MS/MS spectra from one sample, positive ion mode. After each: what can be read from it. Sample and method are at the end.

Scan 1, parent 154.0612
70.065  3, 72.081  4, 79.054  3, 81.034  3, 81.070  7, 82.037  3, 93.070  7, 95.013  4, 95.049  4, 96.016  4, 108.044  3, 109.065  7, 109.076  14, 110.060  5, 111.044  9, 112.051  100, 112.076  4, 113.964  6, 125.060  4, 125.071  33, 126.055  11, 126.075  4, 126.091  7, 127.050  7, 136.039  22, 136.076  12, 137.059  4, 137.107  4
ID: Best ion formula, uncertain: C6H8N3O2+. The call may need more than this one scan. It comes off at 37 s.
Assigned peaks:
m/z 95.013 C5H3O2+
m/z 112.051 C4H6N3O+
m/z 127.050 C5H7N2O2+
Ranked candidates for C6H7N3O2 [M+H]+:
N-(2-oxo-1H-pyrimidin-6-yl)acetamide, CC(=O)Nc1ccnc(=O)[nH]1, p=36%
something else, p=64%

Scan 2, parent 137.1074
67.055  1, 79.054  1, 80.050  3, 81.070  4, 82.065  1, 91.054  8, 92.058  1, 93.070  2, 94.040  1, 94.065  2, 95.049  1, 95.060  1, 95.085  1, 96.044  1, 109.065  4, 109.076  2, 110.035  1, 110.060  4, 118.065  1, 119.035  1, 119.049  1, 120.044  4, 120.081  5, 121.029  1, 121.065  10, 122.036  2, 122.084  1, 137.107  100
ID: Likely formula C8H12N2 ([M+H]+, ion C8H13N2+). It comes off at 38 s.

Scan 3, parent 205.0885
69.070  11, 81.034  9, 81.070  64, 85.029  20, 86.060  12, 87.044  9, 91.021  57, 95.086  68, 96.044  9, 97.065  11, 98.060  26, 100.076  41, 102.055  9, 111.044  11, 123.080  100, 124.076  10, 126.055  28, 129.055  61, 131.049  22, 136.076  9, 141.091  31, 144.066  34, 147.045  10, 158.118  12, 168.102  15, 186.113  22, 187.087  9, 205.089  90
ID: Fragments with one fitting formula: 158.118 C8H16NO2+, 141.091 C8H13O2+, 129.055 C6H9O3+, 97.065 C6H9O+, 95.086 C7H11+, 87.044 C4H7O2+, 85.029 C4H5O2+, 81.070 C6H9+, 69.070 C5H9+. No formula scored well. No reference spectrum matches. It comes off at 40 s.

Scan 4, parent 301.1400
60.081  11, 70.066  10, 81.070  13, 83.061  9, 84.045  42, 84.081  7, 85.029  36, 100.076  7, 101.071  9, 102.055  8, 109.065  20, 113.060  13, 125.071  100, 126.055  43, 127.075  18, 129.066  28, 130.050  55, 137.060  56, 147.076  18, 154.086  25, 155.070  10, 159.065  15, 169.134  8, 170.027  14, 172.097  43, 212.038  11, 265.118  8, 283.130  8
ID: Likely formula C13H20N2O6 ([M+H]+, ion C13H21N2O6+). Likely class: Carboxylic acids and derivatives. It comes off at 40 s.
Assigned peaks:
m/z 60.081 C3H10N+
m/z 70.066 C4H8N+
m/z 81.070 C6H9+
m/z 83.061 C4H7N2+
m/z 84.045 C4H6NO+
m/z 84.081 C5H10N+
m/z 85.029 C4H5O2+
m/z 100.076 C5H10NO+
m/z 101.071 C4H9N2O+
m/z 102.055 C4H8NO2+
m/z 109.065 C7H9O+
m/z 113.060 C6H9O2+
m/z 125.071 C6H9N2O+
m/z 126.055 C6H8NO2+
m/z 127.075 C7H11O2+
m/z 129.066 C5H9N2O2+
m/z 130.050 C5H8NO3+
m/z 137.060 C8H9O2+
m/z 147.076 C5H11N2O3+
m/z 154.086 C8H12NO2+
m/z 155.070 C8H11O3+
m/z 159.065 C7H11O4+
m/z 169.134 C9H17N2O+
m/z 172.097 C8H14NO3+
m/z 265.118 C13H17N2O4+
m/z 283.130 C13H19N2O5+

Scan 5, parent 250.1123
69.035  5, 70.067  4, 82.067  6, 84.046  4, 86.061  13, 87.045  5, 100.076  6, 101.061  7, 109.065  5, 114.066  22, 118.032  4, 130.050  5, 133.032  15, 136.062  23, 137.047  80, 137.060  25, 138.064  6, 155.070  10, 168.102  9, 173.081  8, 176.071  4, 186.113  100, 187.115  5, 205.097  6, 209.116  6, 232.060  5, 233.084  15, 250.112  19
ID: Fragments with one fitting formula: 136.062 C5H6N5+, 100.076 C5H10NO+. No formula scored well. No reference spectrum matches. It comes off at 41 s.

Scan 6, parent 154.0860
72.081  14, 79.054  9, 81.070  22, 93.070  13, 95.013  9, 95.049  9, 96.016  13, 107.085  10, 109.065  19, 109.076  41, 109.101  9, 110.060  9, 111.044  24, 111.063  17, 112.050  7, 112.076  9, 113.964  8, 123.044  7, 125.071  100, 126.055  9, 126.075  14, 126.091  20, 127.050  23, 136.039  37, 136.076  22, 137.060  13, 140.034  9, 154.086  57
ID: Ion formula C8H12NO2+; adduct and structure open. It comes off at 41 s.

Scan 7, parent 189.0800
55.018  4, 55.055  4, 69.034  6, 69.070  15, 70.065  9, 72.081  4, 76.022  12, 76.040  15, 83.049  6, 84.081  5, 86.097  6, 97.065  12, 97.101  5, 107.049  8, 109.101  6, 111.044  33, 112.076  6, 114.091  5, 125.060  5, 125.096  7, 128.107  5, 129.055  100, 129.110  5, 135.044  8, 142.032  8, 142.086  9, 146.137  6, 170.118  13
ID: Fragments with one fitting formula: 142.086 C7H12NO2+, 125.096 C8H13O+, 114.091 C6H12NO+, 112.076 C6H10NO+, 109.101 C8H13+, 97.065 C6H9O+, 86.097 C5H12N+, 83.049 C5H7O+, 70.065 C4H8N+, 69.070 C5H9+, 69.034 C4H5O+. No formula scored well. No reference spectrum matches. It comes off at 43 s.

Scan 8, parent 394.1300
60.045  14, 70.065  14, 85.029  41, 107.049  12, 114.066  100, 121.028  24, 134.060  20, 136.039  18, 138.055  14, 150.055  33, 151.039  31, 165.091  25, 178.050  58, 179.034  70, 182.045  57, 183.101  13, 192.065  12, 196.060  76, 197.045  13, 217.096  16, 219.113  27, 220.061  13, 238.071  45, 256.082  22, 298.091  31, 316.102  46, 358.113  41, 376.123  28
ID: Fragments with one fitting formula: 138.055 C7H8NO2+, 114.066 C4H8N3O+, 107.049 C7H7O+, 85.029 C4H5O2+, 70.065 C4H8N+, 60.045 C2H6NO+. No formula scored well. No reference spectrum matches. It comes off at 43 s.

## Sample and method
Organism: Homo sapiens
MS platform: Q Exactive
Preparation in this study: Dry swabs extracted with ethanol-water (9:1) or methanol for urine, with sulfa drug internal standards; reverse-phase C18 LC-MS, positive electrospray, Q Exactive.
Material: urine
Method: C18 positive ESI, Q Exactive
Clinical group: healthy
Extract: methanol
Data set: Amerindians UrbanizationGradient
MassIVE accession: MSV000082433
